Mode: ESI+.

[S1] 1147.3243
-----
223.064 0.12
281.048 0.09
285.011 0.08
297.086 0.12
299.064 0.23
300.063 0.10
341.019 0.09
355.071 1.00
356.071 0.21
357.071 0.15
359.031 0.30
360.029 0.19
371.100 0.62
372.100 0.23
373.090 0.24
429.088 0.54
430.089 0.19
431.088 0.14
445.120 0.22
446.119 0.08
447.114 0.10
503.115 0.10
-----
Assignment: Likely siloxane background ion. (p = 0.95). RT 620 s.

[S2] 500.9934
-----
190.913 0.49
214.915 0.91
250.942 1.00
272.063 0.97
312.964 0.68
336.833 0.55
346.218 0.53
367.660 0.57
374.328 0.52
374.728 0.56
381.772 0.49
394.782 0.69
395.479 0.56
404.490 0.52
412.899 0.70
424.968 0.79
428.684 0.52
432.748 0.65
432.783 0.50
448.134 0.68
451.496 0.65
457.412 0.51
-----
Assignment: Likely inorganic or metal-containing ion. (p = 0.65). RT 736 s.

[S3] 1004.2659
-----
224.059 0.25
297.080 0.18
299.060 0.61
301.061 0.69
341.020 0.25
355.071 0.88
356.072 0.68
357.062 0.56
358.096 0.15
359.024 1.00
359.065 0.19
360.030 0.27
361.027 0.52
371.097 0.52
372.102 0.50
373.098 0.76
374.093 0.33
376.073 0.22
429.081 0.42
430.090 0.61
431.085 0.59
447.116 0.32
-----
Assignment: Ion formula probably C43H51NNaO25+. Another ion of the same compound would help confirm this. (p = 0.57). RT 677 s.
Fragment ions: 299.060: C9H15O11+; 355.071: C8H19O15+; 357.062: C18H13O8+; 359.024: C13H11O12+; 371.097: C16H19O10+; 372.102: C26H14NO2+

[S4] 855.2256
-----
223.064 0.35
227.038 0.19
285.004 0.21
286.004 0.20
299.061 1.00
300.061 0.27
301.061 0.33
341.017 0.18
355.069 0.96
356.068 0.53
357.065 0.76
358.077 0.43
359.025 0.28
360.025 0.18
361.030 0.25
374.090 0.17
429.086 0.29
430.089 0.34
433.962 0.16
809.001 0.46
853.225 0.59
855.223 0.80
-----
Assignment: Likely siloxane background ion. (p = 0.95). RT 582 s.

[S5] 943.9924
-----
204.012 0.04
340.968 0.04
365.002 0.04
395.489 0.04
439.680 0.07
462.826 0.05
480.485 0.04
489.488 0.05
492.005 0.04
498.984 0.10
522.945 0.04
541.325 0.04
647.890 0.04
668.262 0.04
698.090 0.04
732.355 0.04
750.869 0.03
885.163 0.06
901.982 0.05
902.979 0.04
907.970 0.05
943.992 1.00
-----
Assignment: Mass differences fit 2 H2O to 907.970, C2H2O to 901.982. RT 275 s.

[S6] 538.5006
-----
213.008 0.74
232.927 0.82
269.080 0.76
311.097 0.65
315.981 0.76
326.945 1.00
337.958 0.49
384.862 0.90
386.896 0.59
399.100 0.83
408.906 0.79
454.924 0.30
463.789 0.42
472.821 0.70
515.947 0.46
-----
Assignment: Likely inorganic or metal-containing ion. (p = 0.65). RT 770 s.

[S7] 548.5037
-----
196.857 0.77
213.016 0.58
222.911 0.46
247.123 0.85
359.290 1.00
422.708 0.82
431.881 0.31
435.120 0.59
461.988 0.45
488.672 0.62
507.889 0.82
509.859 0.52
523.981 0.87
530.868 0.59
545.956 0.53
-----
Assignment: Likely inorganic or metal-containing ion. (p = 0.65). RT 533 s.

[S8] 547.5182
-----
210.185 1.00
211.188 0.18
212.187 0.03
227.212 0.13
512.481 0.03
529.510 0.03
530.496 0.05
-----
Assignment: Ranked ion formulas (unconfirmed): C35H67N2O2+, score 0.88. Under C35H67N2O2+: fragment formulas: 227.212 C13H27N2O+, 210.185 C13H24NO+. RT 571 s.

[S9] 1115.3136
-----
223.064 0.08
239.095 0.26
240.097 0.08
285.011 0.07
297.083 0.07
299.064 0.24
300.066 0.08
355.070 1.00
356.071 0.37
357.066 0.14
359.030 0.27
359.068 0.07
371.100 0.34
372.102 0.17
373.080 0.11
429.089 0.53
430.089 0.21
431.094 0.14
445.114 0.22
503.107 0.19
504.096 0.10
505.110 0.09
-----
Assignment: Likely siloxane background ion. (p = 0.95). RT 615 s.

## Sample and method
MS platform: maXis
Study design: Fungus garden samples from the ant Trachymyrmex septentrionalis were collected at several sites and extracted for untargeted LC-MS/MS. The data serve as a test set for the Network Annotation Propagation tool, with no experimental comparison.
Sample metadata: method: C18 reversed phase, ESI, maXis Q-TOF; run type: standard
Dataset: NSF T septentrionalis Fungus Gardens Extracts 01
